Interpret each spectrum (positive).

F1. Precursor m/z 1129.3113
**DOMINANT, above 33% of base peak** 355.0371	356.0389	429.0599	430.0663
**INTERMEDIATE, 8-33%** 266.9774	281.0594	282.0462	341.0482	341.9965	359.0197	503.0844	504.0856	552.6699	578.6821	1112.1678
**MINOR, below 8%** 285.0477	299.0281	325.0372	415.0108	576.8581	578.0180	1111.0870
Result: Likely siloxane background ion. This scan alone may not settle the call. Estimated probability 0.93. Observed at 69.9 min.

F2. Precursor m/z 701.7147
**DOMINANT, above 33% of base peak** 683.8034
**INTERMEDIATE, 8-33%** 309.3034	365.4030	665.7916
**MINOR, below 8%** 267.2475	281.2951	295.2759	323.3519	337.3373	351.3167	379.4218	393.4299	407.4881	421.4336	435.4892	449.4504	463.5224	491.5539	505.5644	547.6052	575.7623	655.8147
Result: Tentative composition C48H93O2+. This scan alone may not settle the call. Much of the strong signal is not assigned to this ion. Observed at 70.0 min.

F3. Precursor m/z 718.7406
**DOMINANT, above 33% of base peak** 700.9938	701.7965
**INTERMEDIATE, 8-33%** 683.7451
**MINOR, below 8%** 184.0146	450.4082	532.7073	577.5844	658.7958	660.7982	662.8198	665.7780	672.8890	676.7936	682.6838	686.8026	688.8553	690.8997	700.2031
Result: Tentative composition C48H96NO2+. This scan alone may not settle the call. Much of the strong signal is not assigned to this ion. Observed at 70.1 min.

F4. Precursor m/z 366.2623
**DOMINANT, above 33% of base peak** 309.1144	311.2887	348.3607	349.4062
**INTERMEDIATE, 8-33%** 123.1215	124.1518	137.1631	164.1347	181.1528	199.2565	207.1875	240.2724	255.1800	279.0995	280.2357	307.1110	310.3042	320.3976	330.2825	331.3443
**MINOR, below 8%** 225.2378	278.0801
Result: Tentative composition C21H36NO4+. Much of the strong signal is not assigned to this ion. Observed at 70.1 min.

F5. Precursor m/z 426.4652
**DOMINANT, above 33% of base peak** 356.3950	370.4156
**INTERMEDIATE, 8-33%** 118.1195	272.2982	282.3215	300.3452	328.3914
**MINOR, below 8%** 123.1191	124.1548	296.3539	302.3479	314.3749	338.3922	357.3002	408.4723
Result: Ion formula C28H60NO+; adduct and structure open. This scan alone may not settle the call. Much of the strong signal is not assigned to this ion. Observed at 70.2 min.

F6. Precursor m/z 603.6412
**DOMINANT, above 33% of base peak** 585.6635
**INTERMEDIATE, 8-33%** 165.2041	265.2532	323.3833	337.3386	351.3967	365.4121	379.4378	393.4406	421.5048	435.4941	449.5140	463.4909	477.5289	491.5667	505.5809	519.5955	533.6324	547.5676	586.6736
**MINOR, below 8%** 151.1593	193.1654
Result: Tentative composition C42H83O+. This scan alone may not settle the call. Observed at 70.2 min.

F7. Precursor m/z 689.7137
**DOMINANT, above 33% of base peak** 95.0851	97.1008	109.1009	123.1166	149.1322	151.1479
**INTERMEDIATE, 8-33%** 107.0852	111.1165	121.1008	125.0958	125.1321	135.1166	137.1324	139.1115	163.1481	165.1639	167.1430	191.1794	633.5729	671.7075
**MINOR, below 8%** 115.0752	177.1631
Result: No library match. Ranked ion formulas (unconfirmed): C47H93O2+ (92% of fragment height). Top candidate: [M+H]+ of C47H92O2. If C47H93O2+: fragments: 191.1794 C14H23+, 177.1631 C13H21+, 167.1430 C11H19O+, 165.1639 C12H21+, 163.1481 C12H19+, 151.1479 C11H19+, 149.1322 C11H17+, 139.1115 C9H15O+, 137.1324 C10H17+, 135.1166 C10H15+, 125.1321 C9H17+, 125.0958 C8H13O+, 123.1166 C9H15+, 121.1008 C9H13+, 115.0752 C6H11O2+, 111.1165 C8H15+, 109.1009 C8H13+, 107.0852 C8H11+, 97.1008 C7H13+, 95.0851 C7H11+. Observed at 70.3 min.

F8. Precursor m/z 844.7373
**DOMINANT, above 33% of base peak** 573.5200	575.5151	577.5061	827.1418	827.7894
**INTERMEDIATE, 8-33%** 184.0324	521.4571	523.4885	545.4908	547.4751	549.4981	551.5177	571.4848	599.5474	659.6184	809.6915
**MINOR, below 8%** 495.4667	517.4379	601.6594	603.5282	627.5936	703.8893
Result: Tentative composition C53H98NO6+. Observed at 70.3 min.

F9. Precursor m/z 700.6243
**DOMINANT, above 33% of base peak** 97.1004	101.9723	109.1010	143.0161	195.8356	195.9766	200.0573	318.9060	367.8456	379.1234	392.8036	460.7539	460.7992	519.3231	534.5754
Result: Tentative composition C42H86NO4S+. Observed at 70.3 min.

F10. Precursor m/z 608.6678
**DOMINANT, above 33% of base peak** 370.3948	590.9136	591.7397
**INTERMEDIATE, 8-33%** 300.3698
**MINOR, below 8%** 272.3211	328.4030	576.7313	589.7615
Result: Tentative composition C41H86NO+. This scan alone may not settle the call. Observed at 70.4 min.

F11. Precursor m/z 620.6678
**DOMINANT, above 33% of base peak** 620.6696 [C42H86NO+ precursor]
**INTERMEDIATE, 8-33%** 284.2947 [C18H38NO+]	340.3573 [C22H46NO+]
**MINOR, below 8%** 284.3297 [C19H42N+]	285.2980	312.3257 [C20H42NO+]	313.3295	341.3604
Result: Tentative composition C42H86NO+. Estimated probability 0.67. Observed at 70.4 min.
Candidates for C42H85NO [M+H]+, with the chance of each: 0.30 N-icosyldocosanamide, CCCCCCCCCCCCCCCCCCCCCC(=O)NCCCCCCCCCCCCCCCCCCCC; 0.12 N-docosylicosanamide, CCCCCCCCCCCCCCCCCCCCCCNC(=O)CCCCCCCCCCCCCCCCCCC; 0.06 N-tetracosyloctadecanamide, CCCCCCCCCCCCCCCCCCCCCCCCNC(=O)CCCCCCCCCCCCCCCCC; 0.52 not listed

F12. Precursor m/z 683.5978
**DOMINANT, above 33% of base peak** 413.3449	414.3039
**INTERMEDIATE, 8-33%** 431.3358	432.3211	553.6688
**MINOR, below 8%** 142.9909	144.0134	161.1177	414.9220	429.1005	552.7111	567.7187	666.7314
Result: Tentative composition C42H83O4S+. This scan alone may not settle the call. Much of the strong signal is not assigned to this ion. Observed at 70.4 min.

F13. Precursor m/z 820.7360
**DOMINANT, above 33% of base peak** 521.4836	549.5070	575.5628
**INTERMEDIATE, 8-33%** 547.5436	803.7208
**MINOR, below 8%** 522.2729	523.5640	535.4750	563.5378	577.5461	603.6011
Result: Tentative composition C51H98NO6+. Observed at 70.5 min.

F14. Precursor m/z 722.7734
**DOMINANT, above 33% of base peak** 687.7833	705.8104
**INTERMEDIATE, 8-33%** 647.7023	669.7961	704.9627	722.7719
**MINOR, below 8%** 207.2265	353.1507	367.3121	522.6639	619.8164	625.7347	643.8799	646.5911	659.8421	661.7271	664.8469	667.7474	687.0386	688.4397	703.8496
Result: Tentative composition C48H100NO2+. This scan alone may not settle the call. Much of the strong signal is not assigned to this ion. Observed at 70.6 min.

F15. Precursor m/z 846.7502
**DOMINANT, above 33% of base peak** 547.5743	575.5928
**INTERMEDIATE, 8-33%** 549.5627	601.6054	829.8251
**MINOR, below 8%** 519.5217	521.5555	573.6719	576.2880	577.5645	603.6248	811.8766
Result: Ion formula C53H100NO6+; adduct and structure open. This scan alone may not settle the call. Observed at 70.6 min.

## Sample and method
Organism or sample type: Homo sapiens
Mass spectrometer: LTQ Orbitrap Velos
Study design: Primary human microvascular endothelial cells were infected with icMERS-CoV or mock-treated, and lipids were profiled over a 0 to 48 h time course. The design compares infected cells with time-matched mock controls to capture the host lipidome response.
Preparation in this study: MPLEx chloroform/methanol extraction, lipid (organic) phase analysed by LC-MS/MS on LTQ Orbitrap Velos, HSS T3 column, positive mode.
This injection: treatment: icMERS-CoV infection; material: primary human microvascular endothelial cells; method: lipidomics, positive mode, HSS T3 column, LTQ Orbitrap Velos; extract: MPLEx chloroform phase (lipids); time: 0 h
Project: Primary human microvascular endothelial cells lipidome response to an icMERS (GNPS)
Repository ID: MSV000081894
